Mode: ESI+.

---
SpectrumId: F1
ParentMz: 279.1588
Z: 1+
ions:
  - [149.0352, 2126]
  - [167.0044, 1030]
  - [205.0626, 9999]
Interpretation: The ion is C16H23O4+. This scan alone may not settle the call. Some main peaks are unassigned, so the spectrum may be mixed. Elutes at 11.6 min.

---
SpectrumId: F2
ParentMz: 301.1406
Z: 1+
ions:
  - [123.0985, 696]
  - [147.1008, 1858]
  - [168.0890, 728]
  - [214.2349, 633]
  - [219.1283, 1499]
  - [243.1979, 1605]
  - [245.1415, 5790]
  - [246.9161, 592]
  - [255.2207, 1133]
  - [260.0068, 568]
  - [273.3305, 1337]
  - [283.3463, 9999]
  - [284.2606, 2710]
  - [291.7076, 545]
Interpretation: Tentative composition C16H22NaO4+. This scan alone may not settle the call. Some main peaks are unassigned, so the spectrum may be mixed. Elutes at 11.1 min.

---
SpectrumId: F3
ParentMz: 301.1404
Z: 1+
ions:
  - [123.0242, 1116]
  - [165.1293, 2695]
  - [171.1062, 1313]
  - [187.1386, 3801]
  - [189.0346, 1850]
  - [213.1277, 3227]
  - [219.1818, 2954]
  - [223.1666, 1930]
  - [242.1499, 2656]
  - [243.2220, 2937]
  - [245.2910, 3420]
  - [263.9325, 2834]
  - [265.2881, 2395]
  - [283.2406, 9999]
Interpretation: The ion is C16H22NaO4+. Another ion of the same compound would help confirm this. Some main peaks are unassigned, so the spectrum may be mixed. Elutes at 10.5 min.

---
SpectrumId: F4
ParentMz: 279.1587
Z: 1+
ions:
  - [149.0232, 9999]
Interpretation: C16H23O4+; most likely C16H22O4 as [M+H]+. No structure assigned. Likely class: Benzene and substituted derivatives. (p = 0.77). Elutes at 10.4 min.
Chance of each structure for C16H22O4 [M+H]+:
27% Dibutyl phthalate, CCCCOC(=O)c1ccccc1C(=O)OCCCC
7% Diisobutyl phthalate, CC(C)COC(=O)c1ccccc1C(=O)OCC(C)C
6% Octyl hydrogen phthalate, CCCCCCCCOC(=O)c1ccccc1C(=O)O
60% something else
Annotated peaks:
149.0232 C8H5O3+ (loss of C8H18O)

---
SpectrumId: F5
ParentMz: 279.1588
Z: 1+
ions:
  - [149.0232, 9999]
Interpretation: C16H23O4+; most likely C16H22O4 as [M+H]+. No structure assigned. Likely class: Benzene and substituted derivatives. (p = 0.97). Elutes at 10.0 min.
Chance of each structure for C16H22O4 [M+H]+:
30% Dibutyl phthalate, CCCCOC(=O)c1ccccc1C(=O)OCCCC
11% Diisobutyl phthalate, CC(C)COC(=O)c1ccccc1C(=O)OCC(C)C
7% MEHP, CCCCC(CC)COC(=O)c1ccccc1C(=O)O
5% Octyl hydrogen phthalate, CCCCCCCCOC(=O)c1ccccc1C(=O)O
47% something else
Annotated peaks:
149.0232 C8H5O3+ (loss of C8H18O)

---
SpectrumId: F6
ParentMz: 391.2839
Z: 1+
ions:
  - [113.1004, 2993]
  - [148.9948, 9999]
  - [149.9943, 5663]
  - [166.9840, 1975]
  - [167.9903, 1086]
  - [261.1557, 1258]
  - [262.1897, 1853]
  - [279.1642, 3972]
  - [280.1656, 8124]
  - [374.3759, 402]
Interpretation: Tentative composition C24H39O4+. Some main peaks are unassigned, so the spectrum may be mixed. Elutes at 11.6 min.

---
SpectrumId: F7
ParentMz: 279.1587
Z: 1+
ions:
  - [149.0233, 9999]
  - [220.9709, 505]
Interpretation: Tentatively Dibutyl phthalate, CCCCOC(=O)c1ccccc1C(=O)OCCCC or a related isomer (C16H22O4, [M+H]+). Likely class: Benzene and substituted derivatives. (p = 0.51). Elutes at 11.4 min.
Chance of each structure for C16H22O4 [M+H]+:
51% Dibutyl phthalate, CCCCOC(=O)c1ccccc1C(=O)OCCCC
7% Diisobutyl phthalate, CC(C)COC(=O)c1ccccc1C(=O)OCC(C)C
5% MEHP, CCCCC(CC)COC(=O)c1ccccc1C(=O)O
37% something else
Annotated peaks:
149.0233 C8H5O3+ (loss of C8H18O)

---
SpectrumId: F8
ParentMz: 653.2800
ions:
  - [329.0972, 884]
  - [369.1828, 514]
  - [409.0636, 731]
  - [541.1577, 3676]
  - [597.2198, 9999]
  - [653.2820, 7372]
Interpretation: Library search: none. Formula candidates: C36H40F3N2O6+ (96% of fragment height). Losses from the precursor: C4H8 to 597.2198. Elutes at 9.8 min.

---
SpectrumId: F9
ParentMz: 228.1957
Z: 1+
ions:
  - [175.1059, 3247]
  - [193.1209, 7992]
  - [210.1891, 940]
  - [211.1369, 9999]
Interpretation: Tentative composition C13H26NO2+. This scan alone may not settle the call. Some main peaks are unassigned, so the spectrum may be mixed. Elutes at 10.1 min.

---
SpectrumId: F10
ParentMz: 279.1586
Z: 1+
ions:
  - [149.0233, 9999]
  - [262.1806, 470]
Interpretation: Tentatively Dibutyl phthalate, CCCCOC(=O)c1ccccc1C(=O)OCCCC or a related isomer (C16H22O4, [M+H]+). Likely class: Benzene and substituted derivatives. (p = 0.52). Elutes at 10.2 min.
Chance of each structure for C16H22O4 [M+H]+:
52% Dibutyl phthalate, CCCCOC(=O)c1ccccc1C(=O)OCCCC
7% Diisobutyl phthalate, CC(C)COC(=O)c1ccccc1C(=O)OCC(C)C
5% MEHP, CCCCC(CC)COC(=O)c1ccccc1C(=O)O
36% something else
Annotated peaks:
149.0233 C8H5O3+ (loss of C8H18O)

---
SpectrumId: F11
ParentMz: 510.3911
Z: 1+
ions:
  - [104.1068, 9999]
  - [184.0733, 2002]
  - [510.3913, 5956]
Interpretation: Likely the lipid LPC O-18:0 (C26H56NO6P, [M+H]+). (p = 0.75). Elutes at 10.1 min.
Annotated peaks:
104.1068 C5H14NO+
184.0733 C5H15NO4P+
510.3913 C26H57NO6P+ (precursor)

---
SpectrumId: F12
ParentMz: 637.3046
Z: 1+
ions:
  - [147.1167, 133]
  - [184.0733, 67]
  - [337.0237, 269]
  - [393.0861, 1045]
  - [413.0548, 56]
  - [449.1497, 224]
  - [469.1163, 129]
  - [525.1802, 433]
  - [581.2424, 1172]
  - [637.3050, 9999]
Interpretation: [M+H]+ of C33H50O8P2; best candidate, uncertain: CC(C)(C)c1ccc(OP2(=O)OCC3(CO2)COP(=O)(Oc2ccc(C(C)(C)C)cc2C(C)(C)C)OC3)c(C(C)(C)C)c1. This scan alone may not settle the call. (p = 0.60). Elutes at 9.8 min.
Chance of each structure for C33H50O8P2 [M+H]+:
60% CC(C)(C)c1ccc(OP2(=O)OCC3(CO2)COP(=O)(Oc2ccc(C(C)(C)C)cc2C(C)(C)C)OC3)c(C(C)(C)C)c1
40% something else
Annotated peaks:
147.1167 C11H15+
337.0237 C11H15O8P2+
393.0861 C15H23O8P2+
413.0548 C17H19O8P2+
449.1497 C19H31O8P2+ (loss of C14H20)
469.1163 C21H27O8P2+ (loss of C12H24)
525.1802 C25H35O8P2+ (loss of C8H16)
581.2424 C29H43O8P2+ (loss of C4H8)
637.3050 C33H51O8P2+ (precursor)

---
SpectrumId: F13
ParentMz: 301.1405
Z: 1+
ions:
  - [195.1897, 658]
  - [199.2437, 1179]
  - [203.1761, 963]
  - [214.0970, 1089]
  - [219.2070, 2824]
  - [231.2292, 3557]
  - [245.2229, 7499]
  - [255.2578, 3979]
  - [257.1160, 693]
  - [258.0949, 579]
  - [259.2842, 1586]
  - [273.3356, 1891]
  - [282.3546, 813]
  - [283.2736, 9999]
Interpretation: Tentative composition C16H22NaO4+. This scan alone may not settle the call. Some main peaks are unassigned, so the spectrum may be mixed. Elutes at 10.9 min.

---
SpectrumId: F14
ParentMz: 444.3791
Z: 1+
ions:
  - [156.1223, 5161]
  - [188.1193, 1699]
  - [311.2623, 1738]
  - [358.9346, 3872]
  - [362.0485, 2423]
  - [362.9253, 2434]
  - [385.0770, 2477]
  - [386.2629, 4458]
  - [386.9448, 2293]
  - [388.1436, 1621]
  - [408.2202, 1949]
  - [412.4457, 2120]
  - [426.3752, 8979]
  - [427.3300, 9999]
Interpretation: Reads as siloxane background ion. This scan alone may not settle the call. (p = 0.93). Elutes at 10.2 min.

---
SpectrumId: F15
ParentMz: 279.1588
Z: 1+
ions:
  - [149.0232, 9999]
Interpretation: C16H23O4+; most likely C16H22O4 as [M+H]+. No structure assigned. Likely class: Benzene and substituted derivatives. (p = 0.95). Elutes at 11.6 min.
Chance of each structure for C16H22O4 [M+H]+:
30% Dibutyl phthalate, CCCCOC(=O)c1ccccc1C(=O)OCCCC
11% Diisobutyl phthalate, CC(C)COC(=O)c1ccccc1C(=O)OCC(C)C
8% MEHP, CCCCC(CC)COC(=O)c1ccccc1C(=O)O
5% Octyl hydrogen phthalate, CCCCCCCCOC(=O)c1ccccc1C(=O)O
46% something else
Annotated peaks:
149.0232 C8H5O3+ (loss of C8H18O)

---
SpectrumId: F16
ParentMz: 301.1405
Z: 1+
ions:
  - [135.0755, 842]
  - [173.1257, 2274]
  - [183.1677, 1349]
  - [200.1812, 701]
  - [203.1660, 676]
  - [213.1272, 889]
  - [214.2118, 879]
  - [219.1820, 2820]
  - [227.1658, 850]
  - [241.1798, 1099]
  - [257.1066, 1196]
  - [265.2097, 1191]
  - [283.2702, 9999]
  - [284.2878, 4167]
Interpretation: Tentative composition C16H22NaO4+. This scan alone may not settle the call. Some main peaks are unassigned, so the spectrum may be mixed. Elutes at 10.1 min.

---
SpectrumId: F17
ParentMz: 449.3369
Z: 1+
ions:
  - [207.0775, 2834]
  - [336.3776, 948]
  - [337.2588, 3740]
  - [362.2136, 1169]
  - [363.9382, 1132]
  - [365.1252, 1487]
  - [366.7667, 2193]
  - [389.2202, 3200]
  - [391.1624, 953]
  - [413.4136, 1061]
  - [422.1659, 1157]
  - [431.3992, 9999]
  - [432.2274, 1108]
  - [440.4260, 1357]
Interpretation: Tentative composition C26H45N2O4+. This scan alone may not settle the call. Some main peaks are unassigned, so the spectrum may be mixed. Elutes at 11.7 min.

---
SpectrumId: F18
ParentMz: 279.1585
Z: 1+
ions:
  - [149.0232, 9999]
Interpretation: Tentatively Dibutyl phthalate, CCCCOC(=O)c1ccccc1C(=O)OCCCC or a related isomer (C16H22O4, [M+H]+). Likely class: Benzene and substituted derivatives. (p = 0.52). Elutes at 9.7 min.
Chance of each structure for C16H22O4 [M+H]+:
52% Dibutyl phthalate, CCCCOC(=O)c1ccccc1C(=O)OCCCC
7% Diisobutyl phthalate, CC(C)COC(=O)c1ccccc1C(=O)OCC(C)C
5% MEHP, CCCCC(CC)COC(=O)c1ccccc1C(=O)O
36% something else
Annotated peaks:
149.0232 C8H5O3+ (loss of C8H18O)

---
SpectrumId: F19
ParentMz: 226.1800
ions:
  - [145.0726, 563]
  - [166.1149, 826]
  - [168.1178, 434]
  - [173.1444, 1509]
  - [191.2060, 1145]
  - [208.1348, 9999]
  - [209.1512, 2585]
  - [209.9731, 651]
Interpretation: The ion is C13H24NO2+. This scan alone may not settle the call. Some main peaks are unassigned, so the spectrum may be mixed. Elutes at 10.6 min.

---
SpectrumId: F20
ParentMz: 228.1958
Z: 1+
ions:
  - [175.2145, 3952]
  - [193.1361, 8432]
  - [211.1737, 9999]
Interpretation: Tentative composition C13H26NO2+. Some main peaks are unassigned, so the spectrum may be mixed. Elutes at 10.6 min.

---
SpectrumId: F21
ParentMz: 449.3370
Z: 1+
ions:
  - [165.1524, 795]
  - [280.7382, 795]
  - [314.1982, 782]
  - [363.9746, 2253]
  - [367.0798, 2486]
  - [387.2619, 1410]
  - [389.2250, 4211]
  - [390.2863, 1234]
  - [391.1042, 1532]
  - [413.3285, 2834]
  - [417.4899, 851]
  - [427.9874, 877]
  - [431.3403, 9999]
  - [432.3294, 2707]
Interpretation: Tentative composition C26H45N2O4+. This scan alone may not settle the call. Some main peaks are unassigned, so the spectrum may be mixed. Elutes at 11.3 min.

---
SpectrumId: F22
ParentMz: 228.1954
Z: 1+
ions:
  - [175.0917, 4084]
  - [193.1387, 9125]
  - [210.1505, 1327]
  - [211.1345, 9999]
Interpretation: Tentative composition C13H26NO2+. This scan alone may not settle the call. Some main peaks are unassigned, so the spectrum may be mixed. Elutes at 9.9 min.

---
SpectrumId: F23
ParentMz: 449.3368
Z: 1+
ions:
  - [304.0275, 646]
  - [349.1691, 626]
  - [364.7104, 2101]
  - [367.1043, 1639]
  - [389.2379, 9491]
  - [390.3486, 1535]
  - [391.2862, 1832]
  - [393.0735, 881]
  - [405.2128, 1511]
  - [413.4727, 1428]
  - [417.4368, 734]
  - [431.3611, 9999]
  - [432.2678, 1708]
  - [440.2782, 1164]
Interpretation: Tentative composition C26H45N2O4+. This scan alone may not settle the call. Some main peaks are unassigned, so the spectrum may be mixed. Elutes at 11.2 min.

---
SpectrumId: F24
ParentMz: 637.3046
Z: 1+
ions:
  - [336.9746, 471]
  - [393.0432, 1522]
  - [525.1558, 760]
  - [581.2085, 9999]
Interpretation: Tentative composition C33H51O8P2+. This scan alone may not settle the call. Some main peaks are unassigned, so the spectrum may be mixed. Elutes at 9.8 min.

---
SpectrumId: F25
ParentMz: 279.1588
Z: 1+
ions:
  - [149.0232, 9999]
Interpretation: Tentatively Dibutyl phthalate, CCCCOC(=O)c1ccccc1C(=O)OCCCC or a related isomer (C16H22O4, [M+H]+). Likely class: Benzene and substituted derivatives. (p = 0.51). Elutes at 11.1 min.
Chance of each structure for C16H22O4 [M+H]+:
51% Dibutyl phthalate, CCCCOC(=O)c1ccccc1C(=O)OCCCC
7% Diisobutyl phthalate, CC(C)COC(=O)c1ccccc1C(=O)OCC(C)C
5% MEHP, CCCCC(CC)COC(=O)c1ccccc1C(=O)O
37% something else
Annotated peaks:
149.0232 C8H5O3+ (loss of C8H18O)

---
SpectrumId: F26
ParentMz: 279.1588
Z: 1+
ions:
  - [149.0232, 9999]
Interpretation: C16H23O4+; most likely C16H22O4 as [M+H]+. No structure assigned. Likely class: Benzene and substituted derivatives. (p = 0.95). Elutes at 11.2 min.
Chance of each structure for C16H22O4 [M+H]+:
30% Dibutyl phthalate, CCCCOC(=O)c1ccccc1C(=O)OCCCC
11% Diisobutyl phthalate, CC(C)COC(=O)c1ccccc1C(=O)OCC(C)C
8% MEHP, CCCCC(CC)COC(=O)c1ccccc1C(=O)O
5% Octyl hydrogen phthalate, CCCCCCCCOC(=O)c1ccccc1C(=O)O
46% something else
Annotated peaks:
149.0232 C8H5O3+ (loss of C8H18O)

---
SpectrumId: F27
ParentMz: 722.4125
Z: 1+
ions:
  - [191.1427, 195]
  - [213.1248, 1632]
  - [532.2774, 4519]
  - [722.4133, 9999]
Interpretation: [M+Na]+ of C42H57N3O6; best candidate, uncertain: Antioxidant TH-1790, Cc1cc(C(C)(C)C)c(O)c(C)c1Cn1c(=O)n(Cc2c(C)cc(C(C)(C)C)c(O)c2C)c(=O)n(Cc2c(C)cc(C(C)(C)C)c(O)c2C)c1=O. Likely class: Benzene and substituted derivatives. (p = 0.57). Elutes at 10.8 min.
Chance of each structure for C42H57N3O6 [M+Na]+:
57% Antioxidant TH-1790, Cc1cc(C(C)(C)C)c(O)c(C)c1Cn1c(=O)n(Cc2c(C)cc(C(C)(C)C)c(O)c2C)c(=O)n(Cc2c(C)cc(C(C)(C)C)c(O)c2C)c1=O
4% CCc1cc(Cn2c(=O)n(Cc3cc(CC)c(O)c(C(C)(C)C)c3)c(=O)n(Cc3cc(CC)c(O)c(C(C)(C)C)c3)c2=O)cc(C(C)(C)C)c1O
4% CC(C)c1cc(Cn2c(=O)n(Cc3cc(C(C)C)c(O)c(C(C)C)c3)c(=O)n(Cc3cc(C(C)C)c(O)c(C(C)C)c3)c2=O)cc(C(C)C)c1O
35% something else
Annotated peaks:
191.1427 C13H19O+
213.1248 C13H18NaO+
532.2774 C29H39N3NaO5+ (loss of C13H18O)
722.4133 C42H57N3NaO6+ (precursor)

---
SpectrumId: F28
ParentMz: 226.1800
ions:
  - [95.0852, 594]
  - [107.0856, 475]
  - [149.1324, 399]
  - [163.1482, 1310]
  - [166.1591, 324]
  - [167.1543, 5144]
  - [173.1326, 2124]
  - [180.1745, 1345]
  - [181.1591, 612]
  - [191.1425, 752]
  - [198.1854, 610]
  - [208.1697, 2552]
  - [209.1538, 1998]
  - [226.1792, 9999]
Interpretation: The ion is C13H24NO2+. (p = 1.00). Elutes at 10.0 min.
Annotated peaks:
95.0852 C7H11+ (loss of C6H13NO2)
107.0856 C8H11+ (loss of C5H13NO2)
149.1324 C11H17+ (loss of C2H7NO2)
163.1482 C12H19+ (loss of CH5NO2)
166.1591 C11H20N+ (loss of C2H4O2)
173.1326 C13H17+ (loss of 2 H2O + NH3)
180.1745 C12H22N+ (loss of CH2O2)
181.1591 C12H21O+ (loss of CH3NO)
191.1425 C13H19O+ (loss of H2O + NH3)
198.1854 C12H24NO+ (loss of CO)
208.1697 C13H22NO+ (loss of H2O)
209.1538 C13H21O2+ (loss of NH3)
226.1792 C13H24NO2+ (precursor)

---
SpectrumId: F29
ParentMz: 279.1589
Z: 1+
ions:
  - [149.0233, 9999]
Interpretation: C16H23O4+; most likely C16H22O4 as [M+H]+. No structure assigned. Likely class: Benzene and substituted derivatives. (p = 0.74). Elutes at 10.6 min.
Chance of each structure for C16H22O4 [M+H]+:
29% Dibutyl phthalate, CCCCOC(=O)c1ccccc1C(=O)OCCCC
7% Diisobutyl phthalate, CC(C)COC(=O)c1ccccc1C(=O)OCC(C)C
5% Octyl hydrogen phthalate, CCCCCCCCOC(=O)c1ccccc1C(=O)O
5% MEHP, CCCCC(CC)COC(=O)c1ccccc1C(=O)O
54% something else
Annotated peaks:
149.0233 C8H5O3+ (loss of C8H18O)

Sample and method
Sample origin: Homo sapiens
Mass spectrometer: LTQ Velos ETD
Sample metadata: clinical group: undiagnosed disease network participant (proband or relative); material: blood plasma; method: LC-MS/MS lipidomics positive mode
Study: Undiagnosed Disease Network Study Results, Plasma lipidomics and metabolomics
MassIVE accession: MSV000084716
